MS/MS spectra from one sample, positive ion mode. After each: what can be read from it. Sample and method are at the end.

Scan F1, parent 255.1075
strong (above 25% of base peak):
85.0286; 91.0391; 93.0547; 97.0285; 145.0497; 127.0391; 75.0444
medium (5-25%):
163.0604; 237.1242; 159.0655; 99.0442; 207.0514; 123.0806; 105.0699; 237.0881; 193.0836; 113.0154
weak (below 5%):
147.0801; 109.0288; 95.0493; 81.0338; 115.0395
Tentatively OCC(O)COC1OC(CO)C(O)C(O)C1O or a related isomer (C9H18O8, [M+H]+). RT 0.8 min.
Peak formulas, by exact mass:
- 163.0604: C6H11O5+
- 159.0655: C7H11O4+
- 145.0497: C6H9O4+
- 127.0391: C6H7O3+
- 123.0806: C8H11O+
- 115.0395: C5H7O3+
- 109.0288: C6H5O2+
- 105.0699: C8H9+
- 99.0442: C5H7O2+
- 97.0285: C5H5O2+
- 95.0493: C6H7O+
- 93.0547: C3H9O3+
- 91.0391: C3H7O3+
- 85.0286: C4H5O2+
- 81.0338: C5H5O+
- 75.0444: C3H7O2+
Possible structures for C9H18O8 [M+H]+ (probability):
- 50% OCC(O)COC1OC(CO)C(O)C(O)C1O
- 23% 2-(alpha-galactosyl)glycerol, OCC(CO)OC1OC(CO)C(O)C(O)C1O
- 3% OCC(O)COC1(O)COC(C(O)CO)C1O
- 24% not listed

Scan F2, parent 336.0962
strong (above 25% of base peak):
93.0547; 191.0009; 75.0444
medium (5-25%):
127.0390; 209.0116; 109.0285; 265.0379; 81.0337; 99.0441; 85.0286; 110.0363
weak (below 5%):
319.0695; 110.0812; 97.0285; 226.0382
Tentatively O=S(=O)(O)CC1OC(OCC(O)CO)C(O)C(O)C1O or a related isomer (C9H18O10S, [M+NH4]+). Likely class: Glycerolipids. RT 0.8 min.
Peak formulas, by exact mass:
- 319.0695: C9H19O10S+
- 265.0379: C9H13O7S+
- 209.0116: C6H9O6S+
- 191.0009: C6H7O5S+
- 127.0390: C6H7O3+
- 109.0285: C6H5O2+
- 99.0441: C5H7O2+
- 93.0547: C3H9O3+
- 85.0286: C4H5O2+
- 81.0337: C5H5O+
- 75.0444: C3H7O2+
Possible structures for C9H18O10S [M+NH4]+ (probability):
- 68% O=S(=O)(O)CC1OC(OCC(O)CO)C(O)C(O)C1O
- 9% O=S(=O)(O)CC1OC(OC(CO)CO)C(O)C(O)C1O
- 23% not listed

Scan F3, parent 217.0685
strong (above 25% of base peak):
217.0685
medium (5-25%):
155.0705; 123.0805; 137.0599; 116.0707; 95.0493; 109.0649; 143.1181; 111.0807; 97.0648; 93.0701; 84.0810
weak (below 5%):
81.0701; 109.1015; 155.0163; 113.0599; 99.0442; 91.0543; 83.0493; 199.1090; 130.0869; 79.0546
Low-mass fragments fit 93.0701 C7H9+, 91.0543 C7H7+, 79.0546 C6H7+. Commonly read as 91.0543 (benzyl or tropylium), though other structures fit. No confident formula. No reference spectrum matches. RT 0.8 min.

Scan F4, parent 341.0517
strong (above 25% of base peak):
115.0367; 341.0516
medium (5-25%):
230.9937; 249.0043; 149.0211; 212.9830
[M+Na]+ of C9H18O10S; probably O=S(=O)(O)CC1OC(OCC(O)CO)C(O)C(O)C1O or a near isomer. Likely class: Glycerolipids. RT 0.8 min.
Peak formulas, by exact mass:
- 341.0516: precursor
- 249.0043: C6H10NaO7S+
- 115.0367: C3H8NaO3+
Possible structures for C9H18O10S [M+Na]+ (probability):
- 71% O=S(=O)(O)CC1OC(OCC(O)CO)C(O)C(O)C1O
- 13% O=S(=O)(O)CC1OC(OC(CO)CO)C(O)C(O)C1O
- 16% not listed

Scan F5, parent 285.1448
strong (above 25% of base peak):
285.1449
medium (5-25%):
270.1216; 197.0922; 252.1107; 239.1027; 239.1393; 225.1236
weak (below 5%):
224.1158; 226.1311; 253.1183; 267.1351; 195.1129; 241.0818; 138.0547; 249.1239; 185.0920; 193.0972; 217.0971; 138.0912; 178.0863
[M+H]+ of C13H20N2O5, probably Palythene, CC=CNC1=C(OC)C(=NCC(=O)O)CC(O)(CO)C1. Likely class: Carboxylic acids and derivatives. RT 0.8 min.
Peak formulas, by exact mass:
- 285.1449: precursor
- 270.1216: C12H18N2O5+•
- 267.1351: C13H19N2O4+
- 253.1183: C12H17N2O4+
- 252.1107: C12H16N2O4+•
- 249.1239: C13H17N2O3+
- 241.0818: C10H13N2O5+
- 239.1393: C12H19N2O3+
- 239.1027: C11H15N2O4+
- 226.1311: C11H18N2O3+•
- 225.1236: C11H17N2O3+ (*N=C1CC(O)(CO)CC(NC=CC)=C1OC)
- 224.1158: C11H16N2O3+•
- 217.0971: C12H13N2O2+
- 197.0922: C9H13N2O3+
- 195.1129: C10H15N2O2+
- 193.0972: C10H13N2O2+
- 185.0920: C8H13N2O3+
- 138.0547: C7H8NO2+
Possible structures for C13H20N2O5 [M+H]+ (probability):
- 76% Palythene, CC=CNC1=C(OC)C(=NCC(=O)O)CC(O)(CO)C1
- 24% not listed

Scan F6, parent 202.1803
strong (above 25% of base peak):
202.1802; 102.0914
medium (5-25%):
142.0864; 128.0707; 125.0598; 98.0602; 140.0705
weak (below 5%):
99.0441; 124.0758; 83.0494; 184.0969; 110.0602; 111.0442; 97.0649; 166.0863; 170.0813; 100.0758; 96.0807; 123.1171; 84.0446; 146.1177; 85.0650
Tentatively 4-Hydroxy-1-(2-hydroxyethyl)-2,2,6,6-tetramethylpiperidine, CC1(C)CC(O)CC(C)(C)N1CCO or a related isomer (C11H23NO2, [M+H]+). RT 0.8 min.
Peak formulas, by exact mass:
- 202.1802: precursor
- 146.1177: C7H16NO2+
- 123.1171: C9H15+
- 102.0914: C5H12NO+
- 100.0758: C5H10NO+
- 99.0441: C5H7O2+
- 98.0602: C5H8NO+
- 97.0649: C6H9O+
- 96.0807: C6H10N+
- 85.0650: C5H9O+
- 84.0446: C4H6NO+
- 83.0494: C5H7O+
Possible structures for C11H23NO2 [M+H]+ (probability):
- 28% 4-Hydroxy-1-(2-hydroxyethyl)-2,2,6,6-tetramethylpiperidine, CC1(C)CC(O)CC(C)(C)N1CCO
- 72% not listed

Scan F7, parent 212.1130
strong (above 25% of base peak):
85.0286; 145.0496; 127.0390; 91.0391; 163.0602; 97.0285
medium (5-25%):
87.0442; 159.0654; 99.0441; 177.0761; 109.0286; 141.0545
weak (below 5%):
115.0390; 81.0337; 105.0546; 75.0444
Tentatively Methyl beta-galactoside, COC1OC(CO)C(O)C(O)C1O or a related isomer (C7H14O6, [M+NH4]+). Likely class: Organooxygen compounds. RT 0.8 min.
Peak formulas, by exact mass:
- 177.0761: C7H13O5+
- 163.0602: C6H11O5+
- 159.0654: C7H11O4+
- 145.0496: C6H9O4+
- 141.0545: C7H9O3+
- 127.0390: C6H7O3+
- 115.0390: C5H7O3+
- 109.0286: C6H5O2+
- 105.0546: C4H9O3+
- 99.0441: C5H7O2+
- 97.0285: C5H5O2+
- 91.0391: C3H7O3+
- 87.0442: C4H7O2+
- 85.0286: C4H5O2+
- 81.0337: C5H5O+
Possible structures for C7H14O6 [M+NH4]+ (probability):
- 51% Methyl beta-galactoside, COC1OC(CO)C(O)C(O)C1O
- 11% 1-(5-hydroxy-4-methoxy-1,3-dioxan-2-yl)ethane-1,2-diol, COC1OC(C(O)CO)OCC1O
- 38% not listed

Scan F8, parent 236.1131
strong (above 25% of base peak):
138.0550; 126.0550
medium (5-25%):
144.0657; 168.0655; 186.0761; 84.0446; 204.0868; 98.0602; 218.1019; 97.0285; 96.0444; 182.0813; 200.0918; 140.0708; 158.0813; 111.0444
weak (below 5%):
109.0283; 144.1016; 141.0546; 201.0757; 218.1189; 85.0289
[M+H]+ of C9H17NO6; probably Methyl 2-acetamido-2-deoxy-glucopyranoside, COC1OC(CO)C(O)C(O)C1NC(C)=O or a near isomer. Likely class: Organooxygen compounds. RT 0.9 min.
Peak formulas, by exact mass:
- 218.1019: C9H16NO5+
- 204.0868: C8H14NO5+
- 200.0918: C9H14NO4+
- 186.0761: C8H12NO4+
- 182.0813: C9H12NO3+
- 168.0655: C8H10NO3+
- 158.0813: C7H12NO3+
- 144.1016: C7H14NO2+
- 144.0657: C6H10NO3+
- 140.0708: C7H10NO2+
- 138.0550: C7H8NO2+
- 126.0550: C6H8NO2+
- 111.0444: C6H7O2+
- 109.0283: C6H5O2+
- 98.0602: C5H8NO+
- 97.0285: C5H5O2+
- 96.0444: C5H6NO+
- 84.0446: C4H6NO+

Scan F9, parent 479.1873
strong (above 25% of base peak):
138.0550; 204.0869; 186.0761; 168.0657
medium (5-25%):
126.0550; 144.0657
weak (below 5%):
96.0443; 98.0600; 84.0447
[M+H-H2O]+ of C19H32N2O13; probably (NAG)(NAM)-None, CC(=O)NC1C(OC2C(CO)OC(O)C(NC(C)=O)C2OC(C)C(=O)O)OC(CO)C(O)C1O or a near isomer. RT 0.9 min.
Peak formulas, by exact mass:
- 204.0869: C8H14NO5+
- 186.0761: C8H12NO4+
- 168.0657: C8H10NO3+
- 144.0657: C6H10NO3+
- 138.0550: C7H8NO2+
- 126.0550: C6H8NO2+
- 96.0443: C5H6NO+
Possible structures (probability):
- 24% (NAG)(NAM)-None, CC(=O)NC1C(OC2C(CO)OC(O)C(NC(C)=O)C2OC(C)C(=O)O)OC(CO)C(O)C1O as [M+H-H2O]+
- 7% (NAG)(anNAM)-None, CC(=O)NC1C(OC2C3COC(O3)C(NC(C)=O)C2OC(C)C(=O)O)OC(CO)C(O)C1O as [M+H]+
- 7% beta-MurNAc-(1->4)-GlcpNAc, CC(=O)NC1C(O)OC(CO)C(OC2OC(CO)C(O)C(OC(C)C(=O)O)C2NC(C)=O)C1O as [M+H-H2O]+
- 3% CC(=O)NC1C(OC(=O)C(C)OC2C(O)C(CO)OC(O)C2NC(C)=O)OC(CO)C(O)C1O as [M+H-H2O]+
- 59% not listed

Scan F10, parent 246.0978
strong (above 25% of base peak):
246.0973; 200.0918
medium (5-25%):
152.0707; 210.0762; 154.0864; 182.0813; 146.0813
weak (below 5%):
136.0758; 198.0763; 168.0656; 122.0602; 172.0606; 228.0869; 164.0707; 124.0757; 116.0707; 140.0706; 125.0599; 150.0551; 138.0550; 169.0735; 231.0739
Tentatively Mycosporine glycine, COC1=C(NCC(=O)O)CC(O)(CO)CC1=O (C10H15NO6, [M+H]+). Likely class: Carboxylic acids and derivatives. RT 1.0 min.
Peak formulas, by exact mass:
- 246.0973: precursor
- 228.0869: C10H14NO5+
- 210.0762: C10H12NO4+
- 200.0918: C9H14NO4+
- 198.0763: C9H12NO4+
- 182.0813: C9H12NO3+
- 172.0606: C7H10NO4+
- 168.0656: C8H10NO3+
- 164.0707: C9H10NO2+
- 154.0864: C8H12NO2+
- 152.0707: C8H10NO2+
- 150.0551: C8H8NO2+
- 146.0813: C6H12NO3+
- 140.0706: C7H10NO2+
- 138.0550: C7H8NO2+
- 136.0758: C8H10NO+
- 125.0599: C7H9O2+
- 124.0757: C7H10NO+
- 122.0602: C7H8NO+
- 116.0707: C5H10NO2+
Possible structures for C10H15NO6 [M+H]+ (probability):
- 53% Mycosporine glycine, COC1=C(NCC(=O)O)CC(O)(CO)CC1=O
- 47% not listed

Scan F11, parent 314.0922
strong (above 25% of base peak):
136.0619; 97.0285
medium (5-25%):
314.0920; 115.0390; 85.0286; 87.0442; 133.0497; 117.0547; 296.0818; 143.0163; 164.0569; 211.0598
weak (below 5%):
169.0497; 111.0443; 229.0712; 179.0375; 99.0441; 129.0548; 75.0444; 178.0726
Tentatively 5'-Deoxy-5'-(methylsulfinyl)adenosine, C[S+]([O-])CC1OC(n2cnc3c(N)ncnc32)C(O)C1O (C11H15N5O4S, [M+H]+). Likely class: 5'-deoxyribonucleosides. RT 1.0 min.
Peak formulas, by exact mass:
- 314.0920: precursor
- 296.0818: C11H14N5O3S+
- 169.0497: C8H9O4+
- 164.0569: C6H6N5O+
- 143.0163: C6H7O2S+
- 136.0619: C5H6N5+
- 133.0497: C5H9O4+
- 117.0547: C5H9O3+
- 115.0390: C5H7O3+
- 111.0443: C6H7O2+
- 97.0285: C5H5O2+
- 87.0442: C4H7O2+
- 85.0286: C4H5O2+
Possible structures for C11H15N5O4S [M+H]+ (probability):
- 69% 5'-Deoxy-5'-(methylsulfinyl)adenosine, C[S+]([O-])CC1OC(n2cnc3c(N)ncnc32)C(O)C1O
- 31% not listed

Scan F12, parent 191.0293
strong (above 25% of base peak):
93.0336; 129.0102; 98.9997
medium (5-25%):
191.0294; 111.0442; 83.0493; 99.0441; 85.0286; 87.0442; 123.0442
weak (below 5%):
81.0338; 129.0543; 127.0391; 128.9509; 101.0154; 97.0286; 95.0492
No confident formula. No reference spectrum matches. RT 1.0 min.

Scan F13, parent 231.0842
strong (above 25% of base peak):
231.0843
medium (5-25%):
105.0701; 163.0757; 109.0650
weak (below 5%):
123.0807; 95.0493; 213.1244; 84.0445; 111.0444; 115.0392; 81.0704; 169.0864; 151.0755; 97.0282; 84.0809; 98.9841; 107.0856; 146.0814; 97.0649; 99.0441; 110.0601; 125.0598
Low-mass fragments fit 110.0601 C6H8NO+, 107.0856 C8H11+, 105.0701 C8H9+, 97.0282 C5H5O2+, 95.0493 C6H7O+, 84.0809 C5H10N+, 84.0445 C4H6NO+, 81.0704 C6H9+. Commonly read as 84.0809 (lysine or pipecolate immonium), 84.0445 (glutamate or glutamine fragment), though other structures fit. No confident formula. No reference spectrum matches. RT 1.0 min.

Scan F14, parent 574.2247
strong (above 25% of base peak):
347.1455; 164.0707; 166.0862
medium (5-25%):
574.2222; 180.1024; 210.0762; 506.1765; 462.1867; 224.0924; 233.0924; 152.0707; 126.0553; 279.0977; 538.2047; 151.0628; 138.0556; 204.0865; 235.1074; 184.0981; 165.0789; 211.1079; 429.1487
Low-mass fragments fit 152.0707 C8H10NO2+, 138.0556 C7H8NO2+, 126.0553 C6H8NO2+. Candidate ion formulas, none certain: C24H36N3O13+ 0.40. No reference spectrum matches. RT 1.1 min.

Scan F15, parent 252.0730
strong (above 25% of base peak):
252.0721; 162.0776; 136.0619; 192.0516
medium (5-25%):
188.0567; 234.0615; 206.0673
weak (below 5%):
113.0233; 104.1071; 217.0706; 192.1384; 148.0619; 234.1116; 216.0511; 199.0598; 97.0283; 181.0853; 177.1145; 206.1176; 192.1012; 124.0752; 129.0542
[M+H]+ of C9H9N5O4, probably 2-(9H-purin-6-ylamino)butanedioic acid, O=C(O)CC(Nc1ncnc2[nH]cnc12)C(=O)O. Likely class: Carboxylic acids and derivatives. RT 1.1 min.
Peak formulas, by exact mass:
- 252.0721: precursor
- 234.0615: C9H8N5O3+
- 216.0511: C9H6N5O2+
- 206.0673: C8H8N5O2+
- 192.0516: C7H6N5O2+ (*C(Nc1ncnc2[nH]cnc12)C(=O)O)
- 188.0567: C8H6N5O+
- 162.0776: C7H8N5+
- 148.0619: C6H6N5+
- 136.0619: C5H6N5+ protonated adenine
- 113.0233: C5H5O3+
- 97.0283: C5H5O2+
Possible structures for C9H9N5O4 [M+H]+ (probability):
- 71% 2-(9H-purin-6-ylamino)butanedioic acid, O=C(O)CC(Nc1ncnc2[nH]cnc12)C(=O)O
- 29% not listed

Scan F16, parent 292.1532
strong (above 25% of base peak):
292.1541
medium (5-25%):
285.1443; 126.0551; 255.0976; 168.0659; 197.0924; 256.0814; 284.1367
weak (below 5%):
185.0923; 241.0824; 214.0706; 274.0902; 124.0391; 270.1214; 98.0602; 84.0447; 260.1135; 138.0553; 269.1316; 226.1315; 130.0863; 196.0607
Best ion formula, uncertain: C16H22NO4+. This scan alone may not settle the call. RT 1.1 min.

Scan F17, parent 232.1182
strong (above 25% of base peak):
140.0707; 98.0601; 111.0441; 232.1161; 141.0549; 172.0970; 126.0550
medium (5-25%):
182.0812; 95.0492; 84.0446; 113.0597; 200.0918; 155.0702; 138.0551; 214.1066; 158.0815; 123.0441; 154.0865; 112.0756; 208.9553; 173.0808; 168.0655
The ion is C10H18NO5+. This scan alone may not settle the call. RT 1.1 min.
Peak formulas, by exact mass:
- 232.1161: precursor
- 214.1066: C10H16NO4+
- 200.0918: C9H14NO4+
- 182.0812: C9H12NO3+
- 173.0808: C8H13O4+
- 172.0970: C8H14NO3+
- 168.0655: C8H10NO3+
- 158.0815: C7H12NO3+
- 155.0702: C8H11O3+
- 154.0865: C8H12NO2+
- 141.0549: C7H9O3+
- 140.0707: C7H10NO2+
- 138.0551: C7H8NO2+
- 126.0550: C6H8NO2+
- 123.0441: C7H7O2+
- 113.0597: C6H9O2+
- 112.0756: C6H10NO+
- 111.0441: C6H7O2+
- 98.0601: C5H8NO+
- 95.0492: C6H7O+
- 84.0446: C4H6NO+

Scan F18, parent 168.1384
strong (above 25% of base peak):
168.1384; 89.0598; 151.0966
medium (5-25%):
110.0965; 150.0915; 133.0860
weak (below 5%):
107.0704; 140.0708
Best ion formula, uncertain: C10H18NO+. RT 1.2 min.

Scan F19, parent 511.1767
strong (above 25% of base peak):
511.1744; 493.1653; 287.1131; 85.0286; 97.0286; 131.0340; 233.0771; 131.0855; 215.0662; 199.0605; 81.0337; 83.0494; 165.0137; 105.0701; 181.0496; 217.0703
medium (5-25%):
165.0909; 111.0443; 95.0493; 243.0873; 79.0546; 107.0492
Losses from the precursor: H2O to 493.1653. Candidate ion formulas, none certain: C19H31N2O14+ 0.89. Under C19H31N2O14+: main product ions: 493.1653 C19H29N2O13+, 287.1131 C13H19O7+, 243.0873 C11H15O6+, 233.0771 C8H13N2O6+, 217.0703 C9H13O6+, 215.0662 C8H11N2O5+, 199.0605 C9H11O5+, 181.0496 C9H9O4+, 165.0909 C10H13O2+, 165.0137 C3H5N2O6+, 131.0855 C10H11+, 131.0340 C5H7O4+, 111.0443 C6H7O2+, 107.0492 C7H7O+, 105.0701 C8H9+, 97.0286 C5H5O2+, 95.0493 C6H7O+, 85.0286 C4H5O2+, 83.0494 C5H7O+, 81.0337 C5H5O+, 79.0546 C6H7+. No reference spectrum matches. RT 1.2 min.

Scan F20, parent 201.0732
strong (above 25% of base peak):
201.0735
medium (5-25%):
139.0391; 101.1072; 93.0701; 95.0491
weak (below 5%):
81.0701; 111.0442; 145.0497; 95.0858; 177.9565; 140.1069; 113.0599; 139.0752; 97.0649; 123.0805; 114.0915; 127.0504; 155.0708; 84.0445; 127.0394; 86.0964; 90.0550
Low-mass fragments fit 145.0497 C6H9O4+, 127.0504 C5H7N2O2+, 127.0394 C6H7O3+, 90.0550 C3H8NO2+, 84.0445 C4H6NO+. No confident formula. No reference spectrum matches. RT 1.2 min.

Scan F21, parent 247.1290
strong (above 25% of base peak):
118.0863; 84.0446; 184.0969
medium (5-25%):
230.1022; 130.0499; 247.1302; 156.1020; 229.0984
[M+H]+ of C10H18N2O5, probably gamma-glutamylvaline, CC(C)C(NC(=O)CCC(N)C(=O)O)C(=O)O. Likely class: Carboxylic acids and derivatives. RT 1.3 min.
Peak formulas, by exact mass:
- 247.1302: precursor
- 230.1022: C10H16NO5+
- 184.0969: C9H14NO3+
- 156.1020: C8H14NO2+
- 130.0499: C5H8NO3+ (*C(=O)CCC(N)C(=O)O)
- 118.0863: C5H12NO2+ (*NC(C(=O)O)C(C)C)
- 84.0446: C4H6NO+
Possible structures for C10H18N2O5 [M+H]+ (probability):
- 71% gamma-glutamylvaline, CC(C)C(NC(=O)CCC(N)C(=O)O)C(=O)O
- 8% 2-amino-5-[[(1S)-1-carboxybutyl]amino]-5-oxopentanoic acid, CCCC(NC(=O)CCC(N)C(=O)O)C(=O)O
- 21% not listed

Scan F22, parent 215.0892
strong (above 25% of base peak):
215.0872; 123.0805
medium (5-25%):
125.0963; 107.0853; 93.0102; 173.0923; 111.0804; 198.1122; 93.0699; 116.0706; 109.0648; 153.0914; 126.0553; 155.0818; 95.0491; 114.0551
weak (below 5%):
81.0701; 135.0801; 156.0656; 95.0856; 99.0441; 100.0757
Low-mass fragments fit 173.0923 C7H13N2O3+, 156.0656 C7H10NO3+, 155.0818 C7H11N2O2+, 135.0801 C9H11O+, 107.0853 C8H11+. No confident formula. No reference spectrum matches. RT 1.3 min.

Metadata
Source given for the study: environmental samples
Preparation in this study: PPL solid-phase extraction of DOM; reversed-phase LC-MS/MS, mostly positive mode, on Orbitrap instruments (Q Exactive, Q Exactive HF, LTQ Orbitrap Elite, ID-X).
Method: laboratory 1
Material: algae extract 45% in marine DOM
Extract: PPL solid-phase extraction
Study: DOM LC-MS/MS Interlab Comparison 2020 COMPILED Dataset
